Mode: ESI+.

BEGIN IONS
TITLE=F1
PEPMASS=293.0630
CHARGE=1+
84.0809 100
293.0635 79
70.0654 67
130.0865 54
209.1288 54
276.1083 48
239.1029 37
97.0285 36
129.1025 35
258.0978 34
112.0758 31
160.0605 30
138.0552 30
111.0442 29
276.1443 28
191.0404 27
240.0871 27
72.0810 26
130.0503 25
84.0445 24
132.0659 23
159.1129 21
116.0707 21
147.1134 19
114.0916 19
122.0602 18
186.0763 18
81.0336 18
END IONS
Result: Low-mass fragments fit 160.0605 C6H10NO4+, 138.0552 C7H8NO2+, 132.0659 C5H10NO3+, 130.0865 C6H12NO2+, 130.0503 C5H8NO3+, 129.1025 C6H13N2O+, 122.0602 C7H8NO+, 116.0707 C5H10NO2+, 114.0916 C6H12NO+, 112.0758 C6H10NO+, 111.0442 C6H7O2+, 97.0285 C5H5O2+, 84.0809 C5H10N+, 84.0445 C4H6NO+, 81.0336 C5H5O+, 72.0810 C4H10N+, 70.0654 C4H8N+. Formula: undetermined. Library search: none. It comes off at 0.3 min.

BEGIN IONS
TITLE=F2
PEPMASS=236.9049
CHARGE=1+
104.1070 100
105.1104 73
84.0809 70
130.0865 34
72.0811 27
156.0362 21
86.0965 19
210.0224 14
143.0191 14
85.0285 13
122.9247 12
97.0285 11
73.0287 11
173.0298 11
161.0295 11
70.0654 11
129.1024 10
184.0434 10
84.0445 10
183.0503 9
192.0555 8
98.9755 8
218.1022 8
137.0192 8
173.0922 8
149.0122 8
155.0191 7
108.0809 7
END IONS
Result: Formula: undetermined. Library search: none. It comes off at 0.2 min.

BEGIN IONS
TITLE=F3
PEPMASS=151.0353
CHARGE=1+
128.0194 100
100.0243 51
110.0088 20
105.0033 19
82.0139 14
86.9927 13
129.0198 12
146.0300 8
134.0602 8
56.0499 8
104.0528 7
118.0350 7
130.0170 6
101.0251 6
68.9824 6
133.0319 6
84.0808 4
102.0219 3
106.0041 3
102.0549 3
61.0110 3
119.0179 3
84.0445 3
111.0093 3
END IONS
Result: Probably not a sample metabolite as such: magnesium adduct ion, MgC5H7N2O2+. Estimated probability 0.79. It comes off at 0.3 min.

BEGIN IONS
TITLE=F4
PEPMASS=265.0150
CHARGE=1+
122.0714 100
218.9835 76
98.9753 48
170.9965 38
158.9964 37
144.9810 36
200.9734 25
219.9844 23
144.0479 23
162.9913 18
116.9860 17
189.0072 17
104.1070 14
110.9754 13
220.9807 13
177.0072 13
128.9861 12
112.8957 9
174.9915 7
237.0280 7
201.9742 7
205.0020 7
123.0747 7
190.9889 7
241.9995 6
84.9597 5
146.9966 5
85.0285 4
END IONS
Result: Reads as metal adduct ion. Estimated probability 0.56. It comes off at 0.2 min.

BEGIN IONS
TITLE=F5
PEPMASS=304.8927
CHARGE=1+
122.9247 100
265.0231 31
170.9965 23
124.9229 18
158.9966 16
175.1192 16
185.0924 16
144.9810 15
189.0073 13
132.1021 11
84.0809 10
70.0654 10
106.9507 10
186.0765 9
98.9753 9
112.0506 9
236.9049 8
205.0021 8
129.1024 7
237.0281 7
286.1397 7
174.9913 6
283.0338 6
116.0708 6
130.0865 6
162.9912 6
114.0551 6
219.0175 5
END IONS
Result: Reads as inorganic or metal-containing ion. A better scan would help confirm this. Estimated probability 0.78. It comes off at 0.2 min.

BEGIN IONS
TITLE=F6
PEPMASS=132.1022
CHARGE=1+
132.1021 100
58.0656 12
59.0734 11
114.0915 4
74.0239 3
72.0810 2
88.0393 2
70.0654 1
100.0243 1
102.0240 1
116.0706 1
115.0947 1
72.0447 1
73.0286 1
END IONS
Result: Ion C6H14NO2+, likely [M+H]+ of C6H13NO2; structure open. Estimated probability 0.80. It comes off at 0.3 min.
Peaks: 58.0656 C3H8N+ (loss of C3H6O2); 70.0654 C4H8N+ (loss of C2H6O2); 72.0447 C3H6NO+ (loss of C3H8O); 72.0810 C4H10N+ (loss of C2H4O2); 73.0286 C3H5O2+ (loss of C3H9N); 74.0239 C2H4NO2+ (loss of C4H10); 88.0393 C3H6NO2+ (loss of C3H8); 114.0915 C6H12NO+ (loss of H2O); 116.0706 C5H10NO2+ (loss of CH4); 132.1021 C6H14NO2+ (precursor)
Chance of each structure: Leucine, CC(C)CC(N)C(=O)O as [M+H]+, p=6%; Alanine betaine, CC(C(=O)[O-])[N+](C)(C)C as [M+H]+, p=4%; 2-hydroxy-4,4-dimethylmorpholin-4-ium, C[N+]1(C)CCOC(O)C1 as [M]+, p=3%; something else, p=87%

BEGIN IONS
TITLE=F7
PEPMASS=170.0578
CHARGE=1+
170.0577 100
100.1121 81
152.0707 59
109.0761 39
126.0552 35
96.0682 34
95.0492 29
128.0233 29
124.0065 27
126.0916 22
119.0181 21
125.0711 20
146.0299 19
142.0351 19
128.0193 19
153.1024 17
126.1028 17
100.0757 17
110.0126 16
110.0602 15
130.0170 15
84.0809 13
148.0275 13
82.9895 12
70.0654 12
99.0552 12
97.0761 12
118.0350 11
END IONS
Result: Ion formula probably C6H13KNO2+. Another ion of the same compound would help confirm this. It comes off at 0.3 min.

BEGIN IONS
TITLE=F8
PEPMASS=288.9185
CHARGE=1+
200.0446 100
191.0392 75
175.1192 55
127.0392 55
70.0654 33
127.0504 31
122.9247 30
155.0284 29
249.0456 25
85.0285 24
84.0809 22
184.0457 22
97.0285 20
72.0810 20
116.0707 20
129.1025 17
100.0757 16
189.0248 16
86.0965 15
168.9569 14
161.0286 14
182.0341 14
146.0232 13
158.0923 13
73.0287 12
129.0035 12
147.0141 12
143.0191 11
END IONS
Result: Reads as inorganic or metal-containing ion. A better scan would help confirm this. Estimated probability 0.63. It comes off at 0.2 min.

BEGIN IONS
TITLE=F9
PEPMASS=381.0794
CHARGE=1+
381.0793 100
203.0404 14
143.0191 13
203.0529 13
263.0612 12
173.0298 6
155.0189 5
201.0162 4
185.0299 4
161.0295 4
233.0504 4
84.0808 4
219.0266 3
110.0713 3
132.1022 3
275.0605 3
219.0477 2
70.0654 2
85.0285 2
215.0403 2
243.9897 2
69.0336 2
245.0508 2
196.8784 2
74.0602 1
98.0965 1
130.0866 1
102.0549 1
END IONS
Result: Precursor loses C6H10O5 to 219.0266, C6H12O6 to 201.0162. Low-mass fragments fit 132.1022 C6H14NO2+, 130.0866 C6H12NO2+, 110.0713 C5H8N3+, 102.0549 C4H8NO2+, 98.0965 C6H12N+, 85.0285 C4H5O2+, 84.0808 C5H10N+, 74.0602 C3H8NO+, 70.0654 C4H8N+, 69.0336 C4H5O+. Formula: undetermined. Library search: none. It comes off at 0.3 min.

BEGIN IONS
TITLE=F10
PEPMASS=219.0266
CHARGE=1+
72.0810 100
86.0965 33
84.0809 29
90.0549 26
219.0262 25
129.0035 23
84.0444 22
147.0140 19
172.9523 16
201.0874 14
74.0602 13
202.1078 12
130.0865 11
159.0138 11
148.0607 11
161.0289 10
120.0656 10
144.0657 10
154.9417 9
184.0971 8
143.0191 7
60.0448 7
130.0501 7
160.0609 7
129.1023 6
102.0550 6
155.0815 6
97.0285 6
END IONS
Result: Low-mass fragments fit 130.0501 C5H8NO3+, 102.0550 C4H8NO2+, 97.0285 C5H5O2+, 90.0549 C3H8NO2+, 84.0444 C4H6NO+, 74.0602 C3H8NO+, 60.0448 C2H6NO+. Formula: undetermined. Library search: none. It comes off at 0.3 min.

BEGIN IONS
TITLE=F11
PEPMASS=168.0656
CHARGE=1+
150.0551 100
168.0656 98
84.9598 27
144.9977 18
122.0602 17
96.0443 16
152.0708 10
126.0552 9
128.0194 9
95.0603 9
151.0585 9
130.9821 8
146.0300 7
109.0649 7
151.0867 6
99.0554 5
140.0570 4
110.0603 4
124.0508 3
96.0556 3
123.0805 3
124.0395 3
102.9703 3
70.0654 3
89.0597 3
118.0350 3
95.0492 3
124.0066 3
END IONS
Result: Ion C8H10NO3+, likely [M+H]+ of C8H9NO3; structure open. Estimated probability 0.74. It comes off at 0.3 min.
Peaks: 96.0443 C5H6NO+ (loss of C3H4O2); 109.0649 C7H9O+ (loss of CHNO2); 122.0602 C7H8NO+ (loss of CH2O2); 126.0552 C6H8NO2+ (loss of C2H2O); 150.0551 C8H8NO2+ (loss of H2O); 168.0656 C8H10NO3+ (precursor)

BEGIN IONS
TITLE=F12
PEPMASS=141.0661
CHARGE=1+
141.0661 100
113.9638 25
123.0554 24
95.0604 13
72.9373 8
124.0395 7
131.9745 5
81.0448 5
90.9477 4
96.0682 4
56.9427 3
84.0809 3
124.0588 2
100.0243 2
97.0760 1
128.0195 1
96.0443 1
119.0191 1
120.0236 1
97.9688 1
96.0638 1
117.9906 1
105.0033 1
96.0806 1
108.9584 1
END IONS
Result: Ion formula probably C6H9N2O2+. Estimated probability 0.59. It comes off at 0.3 min.
Peaks: 81.0448 C4H5N2+ (loss of C2H4O2); 95.0604 C5H7N2+ (loss of CH2O2); 97.0760 C5H9N2+ (loss of CO2); 123.0554 C6H7N2O+ (loss of H2O); 124.0395 C6H6NO2+ (loss of NH3); 141.0661 C6H9N2O2+ (precursor)
Chance of each structure for C6H8N2O2 [M+H]+: imidazole propionate, O=C(O)CCc1c[nH]cn1, p=16%; something else, p=84%

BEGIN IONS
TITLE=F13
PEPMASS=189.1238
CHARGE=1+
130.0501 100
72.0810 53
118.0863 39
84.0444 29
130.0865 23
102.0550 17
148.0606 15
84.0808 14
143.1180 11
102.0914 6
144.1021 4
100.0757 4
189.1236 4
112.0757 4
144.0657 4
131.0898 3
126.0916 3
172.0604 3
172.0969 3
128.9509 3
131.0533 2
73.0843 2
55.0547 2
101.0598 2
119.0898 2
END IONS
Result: Ion C8H17N2O3+, likely [M+H]+ of C8H16N2O3; structure open. Estimated probability 0.76. It comes off at 0.3 min.
Peaks: 72.0810 C4H10N+ (loss of C4H7NO3); 84.0444 C4H6NO+ (loss of C4H11NO2); 84.0808 C5H10N+ (loss of C3H7NO3); 100.0757 C5H10NO+ (loss of C3H7NO2); 102.0550 C4H8NO2+ (loss of C4H9NO); 102.0914 C5H12NO+ (loss of C3H5NO2); 118.0863 C5H12NO2+ (loss of C3H5NO); 130.0501 C5H8NO3+ (loss of C3H9N); 130.0865 C6H12NO2+ (loss of C2H5NO); 143.1180 C7H15N2O+ (loss of CH2O2); 144.1021 C7H14NO2+ (loss of CH3NO); 189.1236 C8H17N2O3+ (precursor)

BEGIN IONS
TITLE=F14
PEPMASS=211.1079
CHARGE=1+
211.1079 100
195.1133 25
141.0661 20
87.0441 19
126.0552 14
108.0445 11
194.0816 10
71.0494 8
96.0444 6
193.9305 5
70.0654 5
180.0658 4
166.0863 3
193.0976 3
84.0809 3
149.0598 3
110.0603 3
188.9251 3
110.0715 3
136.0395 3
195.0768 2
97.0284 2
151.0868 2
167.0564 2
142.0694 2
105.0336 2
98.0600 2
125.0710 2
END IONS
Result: The ion is C10H15N2O3+. Estimated probability 0.98. It comes off at 0.3 min.
Peaks: 70.0654 C4H8N+ (loss of C6H7NO3); 71.0494 C4H7O+ (loss of C6H8N2O2); 84.0809 C5H10N+ (loss of C5H5NO3); 87.0441 C4H7O2+ (loss of C6H8N2O); 96.0444 C5H6NO+ (loss of C5H9NO2); 97.0284 C5H5O2+ (loss of C5H10N2O); 98.0600 C5H8NO+ (loss of C5H7NO2); 105.0336 C7H5O+ (loss of C3H10N2O2); 108.0445 C6H6NO+ (loss of C4H9NO2); 110.0603 C6H8NO+ (loss of C4H7NO2); 125.0710 C6H9N2O+ (loss of C4H6O2); 126.0552 C6H8NO2+ (loss of C4H7NO); 136.0395 C7H6NO2+ (loss of C3H9NO); 141.0661 C6H9N2O2+ (loss of C4H6O); 149.0598 C9H9O2+ (loss of CH6N2O); 151.0868 C8H11N2O+ (loss of C2H4O2); 166.0863 C9H12NO2+ (loss of CH3NO); 180.0658 C9H10NO3+ (loss of CH5N); 193.0976 C10H13N2O2+ (loss of H2O); 194.0816 C10H12NO3+ (loss of NH3); 195.0768 C9H11N2O3+ (loss of CH4); 211.1079 C10H15N2O3+ (precursor)

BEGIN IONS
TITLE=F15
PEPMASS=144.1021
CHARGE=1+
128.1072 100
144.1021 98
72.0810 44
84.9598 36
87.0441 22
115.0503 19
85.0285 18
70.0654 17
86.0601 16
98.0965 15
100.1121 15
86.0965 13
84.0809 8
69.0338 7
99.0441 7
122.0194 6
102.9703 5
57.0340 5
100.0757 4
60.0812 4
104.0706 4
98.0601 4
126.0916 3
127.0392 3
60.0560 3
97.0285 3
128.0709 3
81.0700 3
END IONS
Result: The ion is C7H14NO2+. Estimated probability 0.93. It comes off at 0.3 min.
Peaks: 57.0340 C3H5O+ (loss of C4H9NO); 69.0338 C4H5O+ (loss of C3H9NO); 70.0654 C4H8N+ (loss of C3H6O2); 72.0810 C4H10N+ (loss of C3H4O2); 84.0809 C5H10N+ (loss of C2H4O2); 85.0285 C4H5O2+ (loss of C3H9N); 86.0601 C4H8NO+ (loss of C3H6O); 86.0965 C5H12N+ (loss of C2H2O2); 87.0441 C4H7O2+ (loss of C3H7N); 98.0965 C6H12N+ (loss of CH2O2); 99.0441 C5H7O2+ (loss of C2H7N); 100.0757 C5H10NO+ (loss of C2H4O); 100.1121 C6H14N+ (loss of CO2); 144.1021 C7H14NO2+ (precursor)

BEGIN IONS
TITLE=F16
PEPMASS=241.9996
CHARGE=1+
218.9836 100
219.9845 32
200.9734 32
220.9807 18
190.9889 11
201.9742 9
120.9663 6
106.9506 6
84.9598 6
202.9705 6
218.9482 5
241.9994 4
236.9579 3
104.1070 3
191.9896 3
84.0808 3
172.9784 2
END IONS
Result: Reads as inorganic or metal-containing ion. Estimated probability 0.80. It comes off at 0.2 min.

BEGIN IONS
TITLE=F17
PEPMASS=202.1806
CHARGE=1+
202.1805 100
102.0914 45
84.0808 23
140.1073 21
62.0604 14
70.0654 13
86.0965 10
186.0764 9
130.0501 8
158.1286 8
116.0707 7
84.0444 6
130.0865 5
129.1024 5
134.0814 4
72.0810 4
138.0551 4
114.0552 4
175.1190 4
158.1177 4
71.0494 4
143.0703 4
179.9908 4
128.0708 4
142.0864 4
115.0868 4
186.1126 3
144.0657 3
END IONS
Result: Tentatively 4-Hydroxy-1-(2-hydroxyethyl)-2,2,6,6-tetramethylpiperidine, CC1(C)CC(O)CC(C)(C)N1CCO or a related isomer (C11H23NO2, [M+H]+). Estimated probability 0.50. It comes off at 0.3 min.
Peaks: 62.0604 C2H8NO+ (loss of C9H16O); 70.0654 C4H8N+ (loss of C7H16O2); 71.0494 C4H7O+ (loss of C7H17NO); 72.0810 C4H10N+ (loss of C7H14O2); 84.0444 C4H6NO+ (loss of C7H18O); 84.0808 C5H10N+ (loss of C6H14O2); 86.0965 C5H12N+ (loss of C6H12O2); 102.0914 C5H12NO+ (loss of C6H12O); 116.0707 C5H10NO2+ (loss of C6H14); 130.0865 C6H12NO2+ (loss of C5H12); 140.1073 C8H14NO+ (loss of C3H10O); 158.1177 C8H16NO2+ (loss of C3H8); 202.1805 C11H24NO2+ (precursor)
Chance of each structure for C11H23NO2 [M+H]+: 4-Hydroxy-1-(2-hydroxyethyl)-2,2,6,6-tetramethylpiperidine, CC1(C)CC(O)CC(C)(C)N1CCO, p=22%; something else, p=78%

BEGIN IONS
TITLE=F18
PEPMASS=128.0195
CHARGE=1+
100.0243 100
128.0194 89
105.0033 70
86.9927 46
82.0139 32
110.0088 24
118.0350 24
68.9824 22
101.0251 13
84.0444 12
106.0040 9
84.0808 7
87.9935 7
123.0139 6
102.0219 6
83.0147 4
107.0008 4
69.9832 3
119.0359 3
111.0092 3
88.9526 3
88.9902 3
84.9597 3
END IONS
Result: Probably not a sample metabolite as such: magnesium adduct ion, MgC3H6NO3+. Estimated probability 0.73. It comes off at 0.2 min.

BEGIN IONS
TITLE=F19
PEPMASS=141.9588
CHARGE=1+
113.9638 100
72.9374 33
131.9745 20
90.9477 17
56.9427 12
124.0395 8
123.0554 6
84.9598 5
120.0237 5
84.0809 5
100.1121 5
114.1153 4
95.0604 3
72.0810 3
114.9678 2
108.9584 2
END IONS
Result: Reads as inorganic or metal-containing ion. Estimated probability 0.80. It comes off at 0.3 min.

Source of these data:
Source: Homo sapiens
Instrument: Q Exactive
Material: stool
Clinical group: schizophrenia
Method: positive mode, Q Exactive
Dataset: Schizophrenia and aging study
Keywords: Metabolomics, Stool, LC/MS
